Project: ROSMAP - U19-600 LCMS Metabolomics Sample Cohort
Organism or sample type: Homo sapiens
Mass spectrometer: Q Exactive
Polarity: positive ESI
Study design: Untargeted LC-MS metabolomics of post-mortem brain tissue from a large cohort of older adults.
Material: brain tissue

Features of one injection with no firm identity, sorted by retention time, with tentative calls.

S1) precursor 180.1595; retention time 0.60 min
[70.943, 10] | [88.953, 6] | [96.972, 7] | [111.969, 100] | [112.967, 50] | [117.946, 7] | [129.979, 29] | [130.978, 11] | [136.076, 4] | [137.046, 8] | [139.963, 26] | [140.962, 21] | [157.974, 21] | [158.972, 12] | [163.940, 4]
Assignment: Likely inorganic or metal-containing ion. This scan alone may not settle the call. (p = 0.78)

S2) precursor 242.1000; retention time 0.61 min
[62.999, 1] | [65.973, 1] | [70.066, 3] [C4H8N+] | [72.938, 2] | [81.034, 2] [C5H5O+] | [86.097, 2] [C5H12N+] | [90.948, 2] | [91.889, 2] | [97.029, 3] [C5H5O2+] | [98.985, 8] | [99.045, 2] [C5H7O2+] | [109.029, 6] [C6H5O2+] | [109.065, 1] [C7H9O+] | [112.037, 8] [C3H7NNaO2+] | [123.081, 1] [C8H11O+] | [125.836, 2] | [127.039, 3] [C6H7O3+] | [128.071, 2] [C6H10NO2+] | [131.974, 2] | [133.003, 2] | [145.966, 2] | [149.961, 2] | [153.052, 8] [C6H10NaO3+ loss of C3H7NO2] | [155.975, 4] | [157.990, 2] | [159.970, 2] | [173.985, 3] | [177.956, 2] | [195.946, 1] | [196.107, 2] | [212.144, 2] | [219.934, 2] | [219.990, 3] | [224.089, 9] [C9H15NNaO4+ loss of H2O] | [242.100, 100] [precursor]
Assignment: [M+Na]+ of C9H17NO5; best candidate, uncertain: pantothenic acid, CC(C)(CO)C(O)C(=O)NCCC(=O)O. (p = 0.56).
Possible structures for C9H17NO5 [M+Na]+ (probability): pantothenic acid, CC(C)(CO)C(O)C(=O)NCCC(=O)O, p=0.56 | other, p=0.44

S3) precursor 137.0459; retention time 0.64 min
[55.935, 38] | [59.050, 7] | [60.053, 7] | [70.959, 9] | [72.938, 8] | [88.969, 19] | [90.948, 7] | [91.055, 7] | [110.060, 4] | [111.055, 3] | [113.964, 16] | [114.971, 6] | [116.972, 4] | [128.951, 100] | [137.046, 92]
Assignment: Ion formula probably C5H5N4O+. This scan alone may not settle the call. Much of the strong signal is not assigned to this ion.

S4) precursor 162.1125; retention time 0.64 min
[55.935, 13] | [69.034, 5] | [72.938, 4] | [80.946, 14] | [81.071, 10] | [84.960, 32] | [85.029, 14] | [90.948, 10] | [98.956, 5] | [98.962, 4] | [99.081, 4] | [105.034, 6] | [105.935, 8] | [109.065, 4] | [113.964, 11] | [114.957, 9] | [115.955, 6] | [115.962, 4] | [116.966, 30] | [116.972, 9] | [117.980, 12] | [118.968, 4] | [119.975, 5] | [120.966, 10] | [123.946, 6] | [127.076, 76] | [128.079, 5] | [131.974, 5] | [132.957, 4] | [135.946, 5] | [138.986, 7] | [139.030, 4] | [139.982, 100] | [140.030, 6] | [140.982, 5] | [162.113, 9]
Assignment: Ion C7H16NO3+, likely [M+NH4]+ of C7H12O3; structure open. Much of the strong signal is not assigned to this ion.

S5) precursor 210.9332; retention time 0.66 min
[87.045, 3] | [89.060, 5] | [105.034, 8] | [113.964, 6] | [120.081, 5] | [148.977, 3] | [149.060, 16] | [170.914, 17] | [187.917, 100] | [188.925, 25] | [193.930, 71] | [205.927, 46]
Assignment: Likely inorganic or metal-containing ion. (p = 0.80)

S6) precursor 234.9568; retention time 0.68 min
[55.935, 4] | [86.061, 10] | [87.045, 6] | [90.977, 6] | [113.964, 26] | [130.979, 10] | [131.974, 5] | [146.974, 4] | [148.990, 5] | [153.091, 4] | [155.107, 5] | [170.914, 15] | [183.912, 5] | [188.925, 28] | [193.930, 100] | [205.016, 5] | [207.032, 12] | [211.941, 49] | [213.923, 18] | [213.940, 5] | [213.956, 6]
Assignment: Likely inorganic or metal-containing ion. (p = 0.80)

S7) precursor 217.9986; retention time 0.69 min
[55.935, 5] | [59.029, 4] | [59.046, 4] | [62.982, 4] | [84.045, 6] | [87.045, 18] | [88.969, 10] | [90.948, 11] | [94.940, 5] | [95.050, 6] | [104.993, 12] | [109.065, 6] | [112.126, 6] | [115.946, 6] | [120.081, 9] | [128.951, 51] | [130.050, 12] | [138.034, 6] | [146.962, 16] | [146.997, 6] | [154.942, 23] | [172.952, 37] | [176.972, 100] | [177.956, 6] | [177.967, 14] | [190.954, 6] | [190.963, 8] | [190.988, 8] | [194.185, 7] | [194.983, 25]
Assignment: Likely inorganic or metal-containing ion. (p = 0.80)

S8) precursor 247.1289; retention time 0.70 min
[69.071, 8] [C5H9+] | [70.029, 4] [C3H4NO+] | [85.040, 6] [C3H5N2O+] | [86.097, 100] [C5H12N+] | [87.100, 6] | [88.040, 60] [C3H6NO2+] | [98.024, 4] [C4H4NO2+] | [110.024, 8] [C5H4NO2+] | [113.108, 4] | [124.087, 6] | [128.987, 5] | [132.102, 89] [C6H14NO2+] | [133.105, 9] | [138.091, 3] | [141.102, 32] [C7H13N2O+] | [155.118, 4] [C8H15N2O+ loss of C2H4O4] | [156.102, 5] [C8H14NO2+ loss of C2H5NO3] | [156.982, 5] | [166.086, 30] [C9H12NO2+ loss of CH7NO3] | [167.090, 4] | [167.107, 4] | [173.985, 3] | [183.113, 15] [C9H15N2O2+ loss of CH2O2 + H2O] | [184.097, 6] [C9H14NO3+ loss of CH5NO2] | [187.108, 25] [C8H15N2O3+ loss of C2H4O2] | [201.123, 69] [C9H17N2O3+ loss of CH2O2] | [202.127, 6] | [206.917, 4] | [212.092, 27] [C10H14NO4+ loss of H2O + NH3] | [213.095, 4] | [215.089, 12] | [224.927, 24] | [229.119, 13] [C10H17N2O4+ loss of H2O] | [247.129, 17] [precursor]
Assignment: Ion C10H19N2O5+, likely [M+H]+ of C10H18N2O5; structure open. Likely class: Carboxylic acids and derivatives. (p = 0.96).
Possible structures for C10H18N2O5 [M+H]+ (probability): Asp-Ile, CCC(C)C(NC(=O)C(N)CC(=O)O)C(=O)O, p=0.23 | aspartylleucine, CC(C)CC(NC(=O)C(N)CC(=O)O)C(=O)O, p=0.15 | other, p=0.62

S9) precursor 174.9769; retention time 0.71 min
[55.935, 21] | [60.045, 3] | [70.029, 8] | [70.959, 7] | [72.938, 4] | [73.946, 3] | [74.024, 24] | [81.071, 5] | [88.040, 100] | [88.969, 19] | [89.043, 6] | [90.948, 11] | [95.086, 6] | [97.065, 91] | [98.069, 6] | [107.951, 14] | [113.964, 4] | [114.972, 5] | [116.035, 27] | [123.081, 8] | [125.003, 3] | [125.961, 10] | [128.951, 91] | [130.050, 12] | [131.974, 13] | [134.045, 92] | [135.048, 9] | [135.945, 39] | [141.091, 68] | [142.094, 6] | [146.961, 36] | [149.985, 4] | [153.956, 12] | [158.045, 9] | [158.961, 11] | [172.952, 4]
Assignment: Likely inorganic or metal-containing ion. (p = 0.80)

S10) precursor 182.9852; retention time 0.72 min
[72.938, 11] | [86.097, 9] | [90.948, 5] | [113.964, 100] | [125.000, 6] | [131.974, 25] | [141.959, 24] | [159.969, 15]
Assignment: Likely inorganic or metal-containing ion. (p = 0.80)

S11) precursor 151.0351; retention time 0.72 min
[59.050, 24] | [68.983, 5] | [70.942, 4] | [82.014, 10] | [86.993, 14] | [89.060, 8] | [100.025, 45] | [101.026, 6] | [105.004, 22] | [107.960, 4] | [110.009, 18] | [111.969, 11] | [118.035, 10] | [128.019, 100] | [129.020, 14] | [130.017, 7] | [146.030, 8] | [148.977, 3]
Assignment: Probably not a sample metabolite as such: magnesium adduct ion, MgC5H7N2O2+. (p = 0.79)

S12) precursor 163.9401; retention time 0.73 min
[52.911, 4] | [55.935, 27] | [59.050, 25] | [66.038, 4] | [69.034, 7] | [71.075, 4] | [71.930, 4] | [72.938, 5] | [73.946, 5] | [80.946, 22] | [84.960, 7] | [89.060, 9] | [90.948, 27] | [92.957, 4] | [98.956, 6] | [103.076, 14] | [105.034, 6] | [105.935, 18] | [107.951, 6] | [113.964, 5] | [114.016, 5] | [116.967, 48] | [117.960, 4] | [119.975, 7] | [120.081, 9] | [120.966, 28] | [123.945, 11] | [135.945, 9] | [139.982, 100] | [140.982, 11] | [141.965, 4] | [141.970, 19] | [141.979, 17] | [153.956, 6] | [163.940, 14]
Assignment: Likely inorganic or metal-containing ion. (p = 0.80)

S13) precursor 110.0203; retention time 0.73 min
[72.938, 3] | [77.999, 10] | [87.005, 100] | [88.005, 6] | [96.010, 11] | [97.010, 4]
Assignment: Probably not a sample metabolite as such: magnesium adduct ion, MgC2H4N3O+. (p = 0.92)

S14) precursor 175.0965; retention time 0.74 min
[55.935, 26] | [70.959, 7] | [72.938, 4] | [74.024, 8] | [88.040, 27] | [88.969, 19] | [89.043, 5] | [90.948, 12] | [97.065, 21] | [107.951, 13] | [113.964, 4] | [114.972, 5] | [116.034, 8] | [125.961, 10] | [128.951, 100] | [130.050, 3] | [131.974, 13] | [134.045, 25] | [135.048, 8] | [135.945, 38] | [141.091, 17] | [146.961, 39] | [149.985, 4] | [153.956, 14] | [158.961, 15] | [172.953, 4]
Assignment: Ion C8H15O4+, likely [M+H]+ of C8H14O4; structure open. Much of the strong signal is not assigned to this ion.

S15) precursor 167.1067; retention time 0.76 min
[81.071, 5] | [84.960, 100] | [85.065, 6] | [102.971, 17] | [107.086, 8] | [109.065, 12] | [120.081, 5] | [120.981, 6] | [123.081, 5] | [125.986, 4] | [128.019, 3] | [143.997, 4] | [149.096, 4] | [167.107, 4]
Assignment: Ion C10H15O2+, likely [M+H]+ of C10H14O2; structure open. Much of the strong signal is not assigned to this ion.

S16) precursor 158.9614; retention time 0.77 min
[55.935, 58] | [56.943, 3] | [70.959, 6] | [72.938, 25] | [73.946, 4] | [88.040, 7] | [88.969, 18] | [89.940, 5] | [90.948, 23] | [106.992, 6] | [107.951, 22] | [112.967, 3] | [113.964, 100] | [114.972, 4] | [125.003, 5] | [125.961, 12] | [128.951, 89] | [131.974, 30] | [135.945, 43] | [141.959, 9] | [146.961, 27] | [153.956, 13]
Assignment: Likely inorganic or metal-containing ion. (p = 0.80)
